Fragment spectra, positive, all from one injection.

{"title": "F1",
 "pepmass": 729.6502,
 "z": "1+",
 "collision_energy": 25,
 "ms2": [[95.085, 12], [109.101, 10], [135.116, 10], [147.117, 12], [161.132, 10], [175.148, 7], [361.307, 318, "C22H42NaO2+"], [369.352, 35, "C27H45+"], [729.651, 1000, "C49H86NaO2+ (precursor)"]]}
-> A weak lead: CE 22:1, C49H86O2, [M+Na]+. Confidence 0.68. Elutes at 1103 s.

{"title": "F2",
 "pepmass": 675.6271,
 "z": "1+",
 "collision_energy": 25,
 "ms2": [[81.070, 102, "C6H9+"], [83.086, 101, "C6H11+"], [85.102, 67, "C6H13+"], [95.086, 142, "C7H11+"], [97.101, 105, "C7H13+"], [109.101, 100, "C8H13+"], [111.117, 54, "C8H15+"], [121.101, 30, "C9H13+"], [123.117, 54, "C9H15+"], [135.117, 31, "C10H15+"], [137.132, 28, "C10H17+"], [265.252, 20, "C18H33O+"], [363.361, 29, "C25H47O+"], [675.627, 1000, "C44H83O4+ (precursor)"]]}
-> Tentative composition C44H83O4+. Confidence 0.73. Elutes at 1103 s.

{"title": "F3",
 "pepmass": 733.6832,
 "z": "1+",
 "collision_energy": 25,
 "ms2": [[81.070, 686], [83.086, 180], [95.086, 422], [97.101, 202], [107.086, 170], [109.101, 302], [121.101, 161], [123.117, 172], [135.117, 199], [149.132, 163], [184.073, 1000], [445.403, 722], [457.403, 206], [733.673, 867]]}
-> Small ions: 149.132 C11H17+, 135.117 C10H15+, 123.117 C9H15+, 121.101 C9H13+, 109.101 C8H13+, 107.086 C8H11+, 97.101 C7H13+, 95.086 C7H11+, 83.086 C6H11+, 81.070 C6H9+. Elutes at 1104 s.

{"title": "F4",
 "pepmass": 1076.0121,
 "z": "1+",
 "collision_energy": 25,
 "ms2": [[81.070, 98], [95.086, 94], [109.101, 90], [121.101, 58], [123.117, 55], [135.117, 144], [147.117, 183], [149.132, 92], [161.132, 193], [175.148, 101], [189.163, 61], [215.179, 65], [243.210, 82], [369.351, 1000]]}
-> Small ions: 161.132 C12H17+, 149.132 C11H17+, 147.117 C11H15+, 135.117 C10H15+, 123.117 C9H15+, 121.101 C9H13+, 109.101 C8H13+, 95.086 C7H11+, 81.070 C6H9+. Elutes at 1104 s.

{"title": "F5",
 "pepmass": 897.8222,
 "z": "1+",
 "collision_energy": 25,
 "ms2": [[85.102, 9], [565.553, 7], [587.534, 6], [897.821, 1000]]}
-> Tentative composition C57H110NaO5+. Elutes at 1104 s.

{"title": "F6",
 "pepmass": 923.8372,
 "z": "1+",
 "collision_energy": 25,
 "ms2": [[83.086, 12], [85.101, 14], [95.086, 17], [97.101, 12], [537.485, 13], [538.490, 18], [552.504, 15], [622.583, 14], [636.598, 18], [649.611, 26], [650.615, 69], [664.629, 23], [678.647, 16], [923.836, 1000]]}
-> Tentative composition C59H112NaO5+. Another ion of the same compound would help confirm this. Elutes at 1104 s.

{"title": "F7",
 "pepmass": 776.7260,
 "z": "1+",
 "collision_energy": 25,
 "ms2": [[95.086, 53, "C7H11+"], [109.101, 52, "C8H13+"], [135.117, 93, "C10H15+"], [147.116, 109, "C11H15+"], [149.133, 61, "C11H17+"], [161.132, 146, "C12H17+"], [175.148, 62, "C13H19+"], [189.163, 43, "C14H21+"], [233.227, 37], [243.210, 62, "C18H27+"], [257.226, 39], [259.242, 42, "C19H31+"], [287.271, 43], [369.351, 1000, "C27H45+"]]}
-> A weak lead: CE 26:3, C53H90O2, [M+NH4]+. Confidence 0.63. Elutes at 1105 s.

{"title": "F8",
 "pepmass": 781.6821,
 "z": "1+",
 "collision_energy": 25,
 "ms2": [[95.085, 6], [147.116, 6], [161.132, 8], [369.351, 15, "C27H45+"], [413.338, 274, "C26H46NaO2+"], [781.681, 1000, "C53H90NaO2+ (precursor)"]]}
-> A weak lead: CE 26:3, C53H90O2, [M+Na]+. Another ion of the same compound would help confirm this. Confidence 0.59. Elutes at 1105 s.

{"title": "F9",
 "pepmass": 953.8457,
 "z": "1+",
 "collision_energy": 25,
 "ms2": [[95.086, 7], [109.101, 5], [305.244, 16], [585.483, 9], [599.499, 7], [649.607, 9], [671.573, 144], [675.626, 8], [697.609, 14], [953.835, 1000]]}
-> Tentative composition C60H114NaO6+. Another ion of the same compound would help confirm this. Elutes at 1106 s.

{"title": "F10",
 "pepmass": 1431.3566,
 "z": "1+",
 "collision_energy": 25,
 "ms2": [[109.101, 25], [121.101, 23], [135.117, 58, "C10H15+"], [147.116, 60, "C11H15+"], [149.132, 30], [161.132, 72, "C12H17+"], [175.148, 37], [189.164, 25], [203.179, 23], [233.226, 29], [243.210, 48, "C18H27+"], [259.241, 22], [287.273, 25], [369.351, 1000, "C27H45+"]]}
-> A weak lead: CE 22:1, C49H86O2, [2M+NH4]+. Another ion of the same compound would help confirm this. Confidence 0.64. Elutes at 1106 s.

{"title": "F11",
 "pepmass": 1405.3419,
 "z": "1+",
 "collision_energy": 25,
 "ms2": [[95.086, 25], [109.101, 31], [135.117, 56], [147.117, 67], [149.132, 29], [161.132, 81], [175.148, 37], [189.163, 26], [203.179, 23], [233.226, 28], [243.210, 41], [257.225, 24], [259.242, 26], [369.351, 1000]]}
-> Small ions: 161.132 C12H17+, 147.117 C11H15+, 135.117 C10H15+. Elutes at 1106 s.

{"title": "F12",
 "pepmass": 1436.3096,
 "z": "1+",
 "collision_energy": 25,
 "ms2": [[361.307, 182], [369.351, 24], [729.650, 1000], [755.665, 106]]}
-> The ion is C98H172NaO4+. Another ion of the same compound would help confirm this. Much of the strong signal is not assigned to this ion. Elutes at 1106 s.

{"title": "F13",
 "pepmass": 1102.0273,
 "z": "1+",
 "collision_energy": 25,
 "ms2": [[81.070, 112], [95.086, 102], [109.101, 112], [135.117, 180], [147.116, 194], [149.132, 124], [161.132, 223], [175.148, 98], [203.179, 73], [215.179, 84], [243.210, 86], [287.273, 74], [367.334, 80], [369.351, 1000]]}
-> Small ions: 161.132 C12H17+, 149.132 C11H17+, 147.116 C11H15+, 135.117 C10H15+, 109.101 C8H13+, 95.086 C7H11+, 81.070 C6H9+. Elutes at 1106 s.

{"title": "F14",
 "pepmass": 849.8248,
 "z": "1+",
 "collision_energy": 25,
 "ms2": [[83.086, 93, "C6H11+"], [85.102, 623, "C6H13+"], [95.086, 119, "C7H11+"], [99.117, 123, "C7H15+"], [537.524, 119, "C35H69O3+"], [549.488, 156], [550.489, 268], [551.500, 87], [565.554, 360, "C37H73O3+"], [576.506, 155], [577.518, 119], [578.521, 132], [579.534, 239, "C37H71O4+"], [593.585, 1000, "C39H77O3+"]]}
-> Tentative composition C55H109O5+. Elutes at 1106 s.

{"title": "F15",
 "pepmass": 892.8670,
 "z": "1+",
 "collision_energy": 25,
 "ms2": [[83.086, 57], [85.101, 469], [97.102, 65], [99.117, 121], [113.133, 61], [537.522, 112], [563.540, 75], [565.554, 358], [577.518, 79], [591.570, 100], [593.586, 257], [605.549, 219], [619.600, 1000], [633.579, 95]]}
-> The ion is C57H114NO5+. Elutes at 1107 s.

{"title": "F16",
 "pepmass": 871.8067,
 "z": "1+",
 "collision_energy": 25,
 "ms2": [[85.101, 10, "C6H13+"], [565.554, 9, "C37H73O3+"], [587.534, 5], [593.586, 7, "C39H77O3+"], [871.806, 1000, "C55H108NaO5+ (precursor)"]]}
-> Tentative composition C55H108NaO5+. Elutes at 1107 s.

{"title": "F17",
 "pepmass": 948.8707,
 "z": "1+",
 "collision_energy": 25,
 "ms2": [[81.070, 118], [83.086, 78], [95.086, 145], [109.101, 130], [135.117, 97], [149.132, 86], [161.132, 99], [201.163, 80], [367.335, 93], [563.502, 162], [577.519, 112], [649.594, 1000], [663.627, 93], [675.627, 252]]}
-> Small ions: 135.117 C10H15+, 109.101 C8H13+, 95.086 C7H11+, 83.086 C6H11+, 81.070 C6H9+. Elutes at 1107 s.

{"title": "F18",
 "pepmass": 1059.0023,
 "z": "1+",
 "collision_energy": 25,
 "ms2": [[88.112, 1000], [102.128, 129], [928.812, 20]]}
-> Tentative composition C68H132NO6+. Confidence 0.72. Elutes at 1108 s.

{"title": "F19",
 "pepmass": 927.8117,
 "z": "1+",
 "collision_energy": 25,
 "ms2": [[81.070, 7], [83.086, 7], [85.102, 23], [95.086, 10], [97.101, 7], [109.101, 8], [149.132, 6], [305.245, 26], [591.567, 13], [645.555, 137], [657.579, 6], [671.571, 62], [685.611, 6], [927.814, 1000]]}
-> Small ions: 109.101 C8H13+, 97.101 C7H13+, 95.086 C7H11+, 85.102 C6H13+, 83.086 C6H11+. Elutes at 1108 s.

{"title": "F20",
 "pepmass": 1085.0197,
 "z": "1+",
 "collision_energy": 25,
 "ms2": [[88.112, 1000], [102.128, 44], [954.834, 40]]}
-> Tentative composition C70H134NO6+. Confidence 0.79. Elutes at 1108 s.

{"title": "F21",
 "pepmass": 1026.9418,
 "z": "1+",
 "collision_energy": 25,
 "ms2": [[81.070, 520, "C6H9+"], [95.086, 594, "C7H11+"], [97.101, 322, "C7H13+"], [109.101, 464, "C8H13+"], [121.101, 327, "C9H13+"], [135.117, 407, "C10H15+"], [615.532, 363], [643.563, 331], [649.592, 751], [689.643, 457, "C45H85O4+"], [701.642, 589, "C46H85O4+"], [715.659, 580, "C47H87O4+"], [727.656, 1000], [968.868, 317, "C62H114NO6+"]]}
-> Tentative composition C66H124NO6+. Confidence 0.54. Elutes at 1108 s.

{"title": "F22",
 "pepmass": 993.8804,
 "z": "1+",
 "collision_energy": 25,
 "ms2": [[95.086, 10, "C7H11+"], [97.101, 8, "C7H13+"], [577.517, 13, "C35H70NaO4+"], [599.500, 24, "C37H68NaO4+"], [603.534, 10], [605.551, 8, "C39H73O4+"], [625.514, 21], [627.532, 13, "C39H72NaO4+"], [689.643, 32], [709.609, 12, "C45H82NaO4+"], [711.625, 50, "C45H84NaO4+"], [715.659, 13], [737.641, 23, "C47H86NaO4+"], [993.879, 1000, "C63H118NaO6+ (precursor)"]]}
-> Likely formula C63H118O6 ([M+Na]+, ion C63H118NaO6+). Likely class: Glycerolipids. Confidence 0.86. Elutes at 1108 s.

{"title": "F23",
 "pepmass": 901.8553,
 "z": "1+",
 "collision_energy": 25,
 "ms2": [[81.070, 204, "C6H9+"], [83.086, 292, "C6H11+"], [85.102, 1000, "C6H13+"], [95.086, 278, "C7H11+"], [97.102, 285, "C7H13+"], [99.117, 171, "C7H15+"], [111.117, 178, "C8H15+"], [563.540, 205, "C37H71O3+"], [565.553, 428], [591.570, 191, "C39H75O3+"], [603.532, 418], [619.601, 559, "C41H79O3+"], [631.563, 185], [645.561, 497]]}
-> Tentative composition C59H113O5+. Elutes at 1109 s.

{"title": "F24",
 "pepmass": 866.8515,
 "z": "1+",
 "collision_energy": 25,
 "ms2": [[83.086, 36], [85.102, 378, "C6H13+"], [95.086, 37], [99.117, 89, "C7H15+"], [113.132, 48, "C8H17+"], [127.148, 33], [213.967, 28], [239.236, 33], [537.524, 104, "C35H69O3+"], [551.499, 59], [565.554, 315, "C37H73O3+"], [579.533, 203], [593.585, 1000, "C39H77O3+"], [607.568, 67]]}
-> Tentative composition C55H112NO5+. Elutes at 1109 s.

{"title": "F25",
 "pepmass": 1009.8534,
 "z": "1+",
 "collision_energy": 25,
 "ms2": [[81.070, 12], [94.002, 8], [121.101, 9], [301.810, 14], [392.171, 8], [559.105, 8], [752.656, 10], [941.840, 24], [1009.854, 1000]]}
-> The ion is C63H118KO6+. Another ion of the same compound would help confirm this. Elutes at 1109 s.

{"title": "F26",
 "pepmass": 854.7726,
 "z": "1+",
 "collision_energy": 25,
 "ms2": [[95.086, 56, "C7H11+"], [109.101, 62, "C8H13+"], [135.117, 93, "C10H15+"], [147.117, 127, "C11H15+"], [149.132, 70, "C11H17+"], [161.132, 142, "C12H17+"], [175.148, 65, "C13H19+"], [189.163, 41, "C14H21+"], [203.179, 42, "C15H23+"], [233.226, 47, "C17H29+"], [243.210, 62, "C18H27+"], [259.241, 41, "C19H31+"], [287.274, 44, "C21H35+"], [369.351, 1000, "C27H45+"]]}
-> A weak lead: CE 32:6, C59H96O2, [M+NH4]+. Confidence 0.59. Elutes at 1109 s.

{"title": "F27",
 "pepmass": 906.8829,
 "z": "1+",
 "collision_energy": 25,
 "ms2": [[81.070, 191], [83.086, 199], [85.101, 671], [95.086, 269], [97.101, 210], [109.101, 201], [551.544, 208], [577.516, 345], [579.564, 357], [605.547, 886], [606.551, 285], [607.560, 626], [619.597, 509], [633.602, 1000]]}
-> Small ions: 109.101 C8H13+, 97.101 C7H13+, 95.086 C7H11+, 85.101 C6H13+, 83.086 C6H11+, 81.070 C6H9+. Elutes at 1109 s.

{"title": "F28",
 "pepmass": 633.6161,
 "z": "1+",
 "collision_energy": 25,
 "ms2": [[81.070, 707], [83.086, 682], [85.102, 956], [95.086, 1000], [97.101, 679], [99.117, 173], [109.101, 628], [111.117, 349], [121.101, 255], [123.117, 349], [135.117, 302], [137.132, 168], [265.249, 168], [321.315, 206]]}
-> Tentative formulas, best first: C42H81O3+ (96% of fragment height). If right, neutral C42H80O3, [M+H]+. Under C42H81O3+: fragment formulas: 321.315 C22H41O+, 137.132 C10H17+, 135.117 C10H15+, 123.117 C9H15+, 121.101 C9H13+, 111.117 C8H15+, 109.101 C8H13+, 99.117 C7H15+, 97.101 C7H13+, 95.086 C7H11+, 85.102 C6H13+, 83.086 C6H11+, 81.070 C6H9+. The spectrum may be mixed. Elutes at 1109 s.

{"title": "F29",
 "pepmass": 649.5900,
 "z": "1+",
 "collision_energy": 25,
 "ms2": [[81.070, 88, "C6H9+"], [95.086, 121, "C7H11+"], [109.101, 98, "C8H13+"], [121.101, 82, "C9H13+"], [135.117, 113, "C10H15+"], [149.132, 98, "C11H17+"], [161.132, 138, "C12H17+"], [163.148, 73, "C12H19+"], [175.148, 90, "C13H19+"], [189.163, 76, "C14H21+"], [201.164, 82, "C15H21+"], [215.179, 74, "C16H23+"], [367.335, 104, "C27H43+"], [649.590, 1000, "C45H77O2+ (precursor)"]]}
-> Tentative composition C45H77O2+. Confidence 0.67. Elutes at 1109 s.

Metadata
Sample origin: Homo sapiens
Instrument: ABI Sciex 6600 TripleTOF
Genotype: circLARP2 knockout
Material: Cultured cells
Strain: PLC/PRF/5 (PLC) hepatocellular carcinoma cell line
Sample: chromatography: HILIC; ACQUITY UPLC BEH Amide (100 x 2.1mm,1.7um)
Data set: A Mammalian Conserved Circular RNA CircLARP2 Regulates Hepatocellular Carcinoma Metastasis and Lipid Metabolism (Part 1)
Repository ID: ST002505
